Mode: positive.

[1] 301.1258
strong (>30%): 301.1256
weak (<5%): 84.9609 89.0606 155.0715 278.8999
Likely formula C12H22O7 ([M+Na]+, ion C12H22NaO7+). Another ion of the same compound would help confirm this. Eluted at 114 s.
Assigned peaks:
  89.0606 = C4H9O2+
  155.0715 = C8H11O3+
  301.1256 = precursor

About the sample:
Acquired on: Q Exactive
Preparation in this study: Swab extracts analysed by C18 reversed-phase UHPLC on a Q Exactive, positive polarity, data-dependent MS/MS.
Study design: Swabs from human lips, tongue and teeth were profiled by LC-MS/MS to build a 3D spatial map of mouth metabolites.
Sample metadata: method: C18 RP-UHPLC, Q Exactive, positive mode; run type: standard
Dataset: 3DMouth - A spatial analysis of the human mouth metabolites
